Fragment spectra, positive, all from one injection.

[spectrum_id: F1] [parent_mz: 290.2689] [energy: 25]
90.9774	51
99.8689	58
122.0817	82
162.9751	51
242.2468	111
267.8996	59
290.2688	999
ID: Tentative composition C16H36NO3+. A better scan would help confirm this. Retention time: 1406 s.

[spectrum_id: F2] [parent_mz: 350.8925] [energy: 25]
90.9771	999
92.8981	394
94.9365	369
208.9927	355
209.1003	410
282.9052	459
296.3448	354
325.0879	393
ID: Likely inorganic or metal-containing ion. A better scan would help confirm this. (p = 0.78). Retention time: 1406 s.

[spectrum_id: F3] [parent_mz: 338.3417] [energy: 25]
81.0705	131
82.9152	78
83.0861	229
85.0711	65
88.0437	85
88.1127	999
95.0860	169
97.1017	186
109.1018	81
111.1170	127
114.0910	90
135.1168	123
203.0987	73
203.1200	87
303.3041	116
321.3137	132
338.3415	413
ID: Probably FA 22:1 amide, C22H43NO, as [M+H]+. (p = 0.82). Retention time: 1407 s.
Peak formulas, by exact mass: 338.3415 = C22H44NO+ precursor; 135.1168 = C10H15+; 114.0910 = C6H12NO+; 111.1170 = C8H15+; 109.1018 = C8H13+; 97.1017 = C7H13+; 95.0860 = C7H11+; 88.1127 = C5H14N+; 83.0861 = C6H11+; 81.0705 = C6H9+

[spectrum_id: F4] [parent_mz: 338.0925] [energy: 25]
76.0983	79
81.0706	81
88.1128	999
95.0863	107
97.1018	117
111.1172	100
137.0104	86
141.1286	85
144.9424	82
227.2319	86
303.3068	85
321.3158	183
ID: By mass alone: 141.1286 C9H17O+, 111.1172 C8H15+, 97.1018 C7H13+, 95.0863 C7H11+, 88.1128 C5H14N+, 81.0706 C6H9+. The spectrum may be mixed. Retention time: 1407 s.

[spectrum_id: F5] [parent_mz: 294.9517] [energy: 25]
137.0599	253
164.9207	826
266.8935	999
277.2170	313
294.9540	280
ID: Likely inorganic or metal-containing ion. (p = 0.80) The spectrum may be mixed. Retention time: 1408 s.

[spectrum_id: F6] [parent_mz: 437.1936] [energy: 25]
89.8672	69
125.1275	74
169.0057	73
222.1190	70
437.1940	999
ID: Tentative composition C24H30NaO6+. Another ion of the same compound would help confirm this. Retention time: 1408 s.

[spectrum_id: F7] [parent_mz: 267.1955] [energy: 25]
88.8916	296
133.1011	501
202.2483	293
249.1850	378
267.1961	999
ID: Tentative composition C16H27O3+. Retention time: 1408 s.

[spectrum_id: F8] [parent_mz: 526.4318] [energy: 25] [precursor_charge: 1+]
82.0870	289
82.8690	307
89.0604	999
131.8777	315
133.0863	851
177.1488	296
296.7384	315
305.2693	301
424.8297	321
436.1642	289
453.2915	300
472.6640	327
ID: Tentative composition C27H60NO8+. A better scan would help confirm this. Retention time: 1409 s.

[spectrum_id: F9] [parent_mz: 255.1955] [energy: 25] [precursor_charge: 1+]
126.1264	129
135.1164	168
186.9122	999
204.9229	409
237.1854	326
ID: Ion formula C15H27O3+; adduct and structure open. Another ion of the same compound would help confirm this. Some main peaks are unassigned, so the spectrum may be mixed. The spectrum may be mixed. Retention time: 1409 s.

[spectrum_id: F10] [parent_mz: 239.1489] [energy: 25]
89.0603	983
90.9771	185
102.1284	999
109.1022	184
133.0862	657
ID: Tentative composition C10H23O6+. Class: Organooxygen compounds. (p = 0.79) The spectrum may be mixed. Retention time: 1411 s.
Peak formulas, by exact mass: 133.0862 = C6H13O3+; 109.1022 = C8H13+; 89.0603 = C4H9O2+

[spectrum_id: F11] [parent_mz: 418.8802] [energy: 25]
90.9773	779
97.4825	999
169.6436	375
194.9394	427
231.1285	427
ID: Likely inorganic or metal-containing ion. A better scan would help confirm this. (p = 0.78). Retention time: 1411 s.

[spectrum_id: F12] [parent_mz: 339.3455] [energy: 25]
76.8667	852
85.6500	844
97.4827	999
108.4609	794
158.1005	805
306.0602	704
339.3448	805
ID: Ion formula C22H44NO+; adduct and structure open. The selected precursor is its M+1 isotope peak. Retention time: 1411 s.

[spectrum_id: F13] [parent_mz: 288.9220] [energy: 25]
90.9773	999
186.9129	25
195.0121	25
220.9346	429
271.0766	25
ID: Likely inorganic or metal-containing ion. (p = 0.65). Retention time: 1412 s.

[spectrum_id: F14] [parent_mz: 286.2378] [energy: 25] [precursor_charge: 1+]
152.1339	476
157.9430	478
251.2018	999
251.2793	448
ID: Tentative composition C16H32NO3+. Retention time: 1412 s.

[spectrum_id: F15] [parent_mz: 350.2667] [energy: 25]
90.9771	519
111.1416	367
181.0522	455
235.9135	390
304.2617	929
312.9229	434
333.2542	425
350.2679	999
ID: Ion formula C19H37NNaO3+; adduct and structure open. A better scan would help confirm this. Retention time: 1414 s.

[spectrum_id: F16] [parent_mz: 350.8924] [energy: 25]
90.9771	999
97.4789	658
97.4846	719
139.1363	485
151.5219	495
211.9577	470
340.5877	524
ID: Likely inorganic or metal-containing ion. A better scan would help confirm this. (p = 0.78). Retention time: 1414 s.

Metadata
Species: Homo sapiens
Mass spectrometer: Thermo Q Exactive Orbitrap
This injection: genotype: STBD1 knockdown (shSTBD1); medium: DMEM with 10% fetal bovine serum; method: positive ion mode; extract: methanol-chloroform lipid extraction; strain: RCC4; material: renal cancer cells
Study: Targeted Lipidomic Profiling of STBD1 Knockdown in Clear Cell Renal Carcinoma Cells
